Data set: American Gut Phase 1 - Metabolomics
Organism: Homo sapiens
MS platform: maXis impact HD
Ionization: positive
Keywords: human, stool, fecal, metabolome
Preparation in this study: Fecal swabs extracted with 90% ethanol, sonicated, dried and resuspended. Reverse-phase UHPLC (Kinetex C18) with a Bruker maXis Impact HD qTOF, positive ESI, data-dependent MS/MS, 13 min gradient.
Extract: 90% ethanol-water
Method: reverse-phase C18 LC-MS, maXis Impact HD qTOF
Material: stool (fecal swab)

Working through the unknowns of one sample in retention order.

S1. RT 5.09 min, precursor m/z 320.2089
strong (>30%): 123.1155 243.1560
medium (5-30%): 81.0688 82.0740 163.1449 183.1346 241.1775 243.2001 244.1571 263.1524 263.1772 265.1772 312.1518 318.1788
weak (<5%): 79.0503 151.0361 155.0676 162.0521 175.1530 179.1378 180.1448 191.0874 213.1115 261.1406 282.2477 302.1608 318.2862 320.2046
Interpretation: Ion formula probably C15H30NO6+. Another ion of the same compound would help confirm this.

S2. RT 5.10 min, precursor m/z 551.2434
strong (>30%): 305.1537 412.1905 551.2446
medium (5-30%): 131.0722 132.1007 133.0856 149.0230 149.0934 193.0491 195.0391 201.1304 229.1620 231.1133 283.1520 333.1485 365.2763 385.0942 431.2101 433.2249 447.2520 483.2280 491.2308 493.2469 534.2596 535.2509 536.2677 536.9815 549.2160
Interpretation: Ion formula probably C26H40NaO11+. A better scan would help confirm this.

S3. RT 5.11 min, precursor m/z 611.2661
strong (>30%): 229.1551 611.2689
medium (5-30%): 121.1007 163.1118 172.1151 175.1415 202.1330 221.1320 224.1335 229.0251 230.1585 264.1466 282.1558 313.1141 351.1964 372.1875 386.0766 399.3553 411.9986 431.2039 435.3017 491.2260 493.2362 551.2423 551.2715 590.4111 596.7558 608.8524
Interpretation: Neutral losses: C2H4O2 to 551.2423, C6H12O6 to 431.2039. Fragments with one fitting formula: 163.1118 C11H15O+, 121.1007 C9H13+. Formula: undetermined. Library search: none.

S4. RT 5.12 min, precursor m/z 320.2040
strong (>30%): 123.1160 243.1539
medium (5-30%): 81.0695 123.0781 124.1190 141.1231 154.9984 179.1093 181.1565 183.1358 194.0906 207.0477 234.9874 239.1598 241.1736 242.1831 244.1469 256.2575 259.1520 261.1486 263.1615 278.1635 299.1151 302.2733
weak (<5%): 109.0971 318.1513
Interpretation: Fragments with one fitting formula: 123.1160 C9H15+, 81.0695 C6H9+. Formula: undetermined. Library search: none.

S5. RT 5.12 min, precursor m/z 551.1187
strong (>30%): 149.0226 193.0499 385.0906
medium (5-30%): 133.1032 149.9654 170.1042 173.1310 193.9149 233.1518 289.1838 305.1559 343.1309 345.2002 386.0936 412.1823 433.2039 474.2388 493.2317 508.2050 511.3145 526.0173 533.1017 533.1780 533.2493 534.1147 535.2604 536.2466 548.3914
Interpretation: Ion formula probably C28H23O12+.
Peak assignments: 149.0226: C8H5O3+; 193.0499: C10H9O4+; 343.1309: C23H19O3+; 385.0906: C20H17O8+
Chance of each structure for C28H22O12 [M+H]+: O=C(O)c1ccc(C(=O)OCCOC(=O)c2ccc(C(=O)OCCOC(=O)c3ccc(C(=O)O)cc3)cc2)cc1 0.31; something else 0.69

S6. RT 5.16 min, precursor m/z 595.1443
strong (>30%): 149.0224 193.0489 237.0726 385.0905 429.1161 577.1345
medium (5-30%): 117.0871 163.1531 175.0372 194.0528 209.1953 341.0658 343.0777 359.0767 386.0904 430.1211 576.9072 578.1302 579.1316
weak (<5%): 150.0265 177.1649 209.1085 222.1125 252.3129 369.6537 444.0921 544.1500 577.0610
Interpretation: Tentatively O=C(O)c1ccc(C(=O)OCCOC(=O)c2ccc(C(=O)OCCOC(=O)c3ccc(C(=O)OCCO)cc3)cc2)cc1 (C30H26O13, [M+H]+).
Peak assignments: 149.0224: C8H5O3+; 193.0489: C10H9O4+; 341.0658: C18H13O7+; 359.0767: C18H15O8+; 385.0905: C20H17O8+; 429.1161: C22H21O9+; 577.1345: C30H25O12+ (loss of H2O)
Chance of each structure for C30H26O13 [M+H]+: O=C(O)c1ccc(C(=O)OCCOC(=O)c2ccc(C(=O)OCCOC(=O)c3ccc(C(=O)OCCO)cc3)cc2)cc1 0.58; something else 0.42

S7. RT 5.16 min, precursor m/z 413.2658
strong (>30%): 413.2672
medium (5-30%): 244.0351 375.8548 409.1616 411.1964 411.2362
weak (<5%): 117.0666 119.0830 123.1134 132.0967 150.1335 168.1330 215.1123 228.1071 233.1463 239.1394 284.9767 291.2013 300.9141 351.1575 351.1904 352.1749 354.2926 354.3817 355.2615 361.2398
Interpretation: Ion formula probably C24H38NaO4+. A better scan would help confirm this.

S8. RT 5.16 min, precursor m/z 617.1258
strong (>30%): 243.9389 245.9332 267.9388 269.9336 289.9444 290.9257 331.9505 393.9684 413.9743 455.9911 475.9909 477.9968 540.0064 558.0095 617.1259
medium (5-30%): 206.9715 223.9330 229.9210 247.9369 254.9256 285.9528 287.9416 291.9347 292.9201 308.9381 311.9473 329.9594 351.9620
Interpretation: Reads as inorganic or metal-containing ion. A better scan would help confirm this.

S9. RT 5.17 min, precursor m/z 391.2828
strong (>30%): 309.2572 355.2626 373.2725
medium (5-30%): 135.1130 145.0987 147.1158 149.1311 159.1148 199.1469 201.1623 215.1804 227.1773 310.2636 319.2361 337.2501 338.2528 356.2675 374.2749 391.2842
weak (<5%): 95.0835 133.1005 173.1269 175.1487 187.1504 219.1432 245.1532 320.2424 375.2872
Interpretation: Tentatively 12-Ketolithocholic acid, CC(CCC(=O)O)C1CCC2C3CCC4CC(O)CCC4(C)C3CC(=O)C12C (C24H38O4, [M+H]+). Likely class: Steroids and steroid derivatives.
Peak assignments: 133.1005: C10H13+; 147.1158: C11H15+; 199.1469: C15H19+; 201.1623: C15H21+; 245.1532: C16H21O2+; 309.2572: C23H33+ (loss of CH6O4); 337.2501: C24H33O+ (loss of 3 H2O); 355.2626: C24H35O2+ (loss of 2 H2O); 373.2725: C24H37O3+ (loss of H2O); 391.2842: C24H39O4+ (precursor)
Chance of each structure for C24H38O4 [M+H]+: 12-Ketolithocholic acid, CC(CCC(=O)O)C1CCC2C3CCC4CC(O)CCC4(C)C3CC(=O)C12C 0.59; CC(CCC(=O)O)C1CCC2C3CCC4CCCCC4(C)C3C(=O)C(O)C12C 0.07; 3beta-Hydroxy-11-oxo-5beta-cholan-24-oic Acid, CC(CCC(=O)O)C1CCC2C3CCC4CC(O)CCC4(C)C3C(=O)CC12C 0.04; 3a,7k-chenodeoxy-cholic-acid, CC(CCC(=O)O)C1CCC2C3C(=O)CC4CC(O)CCC4(C)C3CCC12C 0.04; 7beta-Hydroxy-12-oxo-5beta-cholan-24-oic Acid, CC(CCC(=O)O)C1CCC2C3C(O)CC4CCCCC4(C)C3CC(=O)C12C 0.04; something else 0.22

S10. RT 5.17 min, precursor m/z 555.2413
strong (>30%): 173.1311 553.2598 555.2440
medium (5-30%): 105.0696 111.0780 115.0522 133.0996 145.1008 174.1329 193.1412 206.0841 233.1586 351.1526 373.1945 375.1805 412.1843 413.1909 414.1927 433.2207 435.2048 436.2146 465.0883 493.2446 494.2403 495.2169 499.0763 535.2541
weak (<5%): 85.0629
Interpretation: Ion formula probably C25H40NaO12+. A better scan would help confirm this.

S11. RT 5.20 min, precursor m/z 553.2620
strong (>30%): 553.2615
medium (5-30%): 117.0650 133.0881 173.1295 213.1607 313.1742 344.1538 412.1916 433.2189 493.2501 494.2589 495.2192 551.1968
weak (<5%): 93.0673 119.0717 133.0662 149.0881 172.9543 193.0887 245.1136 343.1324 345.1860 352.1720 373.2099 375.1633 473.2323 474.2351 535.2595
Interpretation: Ion formula probably C26H42NaO11+. A better scan would help confirm this.

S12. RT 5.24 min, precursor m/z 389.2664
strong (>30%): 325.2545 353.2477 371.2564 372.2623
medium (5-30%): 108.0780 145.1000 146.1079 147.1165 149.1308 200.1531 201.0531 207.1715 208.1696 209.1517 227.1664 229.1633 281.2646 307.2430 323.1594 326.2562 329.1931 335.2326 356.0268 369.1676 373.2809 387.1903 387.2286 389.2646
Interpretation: Ion formula C24H37O4+; adduct and structure open. A better scan would help confirm this.
Peak assignments: 145.1000: C11H13+; 147.1165: C11H15+; 201.0531: C12H9O3+; 307.2430: C23H31+ (loss of CH6O4); 353.2477: C24H33O2+ (loss of 2 H2O); 371.2564: C24H35O3+ (loss of H2O); 389.2646: C24H37O4+ (precursor)
Chance of each structure for C24H36O4 [M+H]+: 3,12-Diketocholanic acid, CC(CCC(=O)O)C1CCC2C3CCC4CC(=O)CCC4(C)C3CC(=O)C12C 0.15; 3,11-Dioxo-5beta-cholan-24-oic Acid, CC(CCC(=O)O)C1CCC2C3CCC4CC(=O)CCC4(C)C3C(=O)CC12C 0.04; something else 0.81

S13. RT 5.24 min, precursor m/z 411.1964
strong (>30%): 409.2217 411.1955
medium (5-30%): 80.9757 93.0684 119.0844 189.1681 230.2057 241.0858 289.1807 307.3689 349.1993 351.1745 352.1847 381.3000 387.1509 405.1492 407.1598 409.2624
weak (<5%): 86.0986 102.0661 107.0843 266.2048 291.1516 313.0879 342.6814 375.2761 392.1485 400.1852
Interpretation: Ion formula C19H32NaO8+; adduct and structure open. A better scan would help confirm this.

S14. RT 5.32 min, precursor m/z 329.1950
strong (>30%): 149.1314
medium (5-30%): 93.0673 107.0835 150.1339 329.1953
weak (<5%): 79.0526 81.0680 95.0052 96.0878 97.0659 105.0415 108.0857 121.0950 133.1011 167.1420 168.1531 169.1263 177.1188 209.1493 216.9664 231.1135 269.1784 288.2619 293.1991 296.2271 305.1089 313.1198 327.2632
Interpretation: Ion C17H29O6+, likely [M+H]+ of C17H28O6; structure open. A better scan would help confirm this.
Peak assignments: 149.1314: C11H17+; 329.1953: C17H29O6+ (precursor)

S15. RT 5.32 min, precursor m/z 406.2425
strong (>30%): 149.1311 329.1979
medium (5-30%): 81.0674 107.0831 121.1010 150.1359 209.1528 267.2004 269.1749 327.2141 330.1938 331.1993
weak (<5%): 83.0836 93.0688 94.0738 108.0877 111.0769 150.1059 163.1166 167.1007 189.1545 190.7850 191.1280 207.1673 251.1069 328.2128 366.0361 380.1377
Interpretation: Ion formula probably C19H36NO8+. A better scan would help confirm this.

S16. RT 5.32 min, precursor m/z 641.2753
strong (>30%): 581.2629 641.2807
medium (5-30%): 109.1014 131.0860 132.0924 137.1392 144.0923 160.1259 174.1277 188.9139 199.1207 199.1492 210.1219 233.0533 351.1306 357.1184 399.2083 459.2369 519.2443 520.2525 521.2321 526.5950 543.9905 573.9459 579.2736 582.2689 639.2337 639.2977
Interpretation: Ion formula probably C29H46NaO14+. A better scan would help confirm this.

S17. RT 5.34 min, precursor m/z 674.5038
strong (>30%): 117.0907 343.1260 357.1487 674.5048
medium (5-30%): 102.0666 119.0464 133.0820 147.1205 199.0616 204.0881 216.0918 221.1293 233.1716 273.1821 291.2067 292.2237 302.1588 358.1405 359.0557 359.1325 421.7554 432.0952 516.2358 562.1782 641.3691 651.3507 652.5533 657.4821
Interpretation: Ion formula probably C33H72NO12+. A better scan would help confirm this.

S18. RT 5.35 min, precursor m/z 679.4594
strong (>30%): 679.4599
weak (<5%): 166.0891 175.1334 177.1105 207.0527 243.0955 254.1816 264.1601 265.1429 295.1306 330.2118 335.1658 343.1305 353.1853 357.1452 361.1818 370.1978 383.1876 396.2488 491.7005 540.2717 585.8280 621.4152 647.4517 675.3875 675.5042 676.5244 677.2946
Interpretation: Ion formula probably C33H68NaO12+. Another ion of the same compound would help confirm this.

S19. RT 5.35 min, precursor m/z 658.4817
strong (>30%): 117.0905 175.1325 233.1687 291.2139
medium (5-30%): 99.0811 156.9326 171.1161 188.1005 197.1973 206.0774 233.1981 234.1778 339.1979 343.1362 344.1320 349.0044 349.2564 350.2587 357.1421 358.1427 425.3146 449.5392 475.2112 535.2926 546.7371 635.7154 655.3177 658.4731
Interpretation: Fragments with one fitting formula: 171.1161 C13H15+, 99.0811 C6H11O+. Tentative formulas, best first: C35H68N3O6S+ (score 0.12, explains 69%). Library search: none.
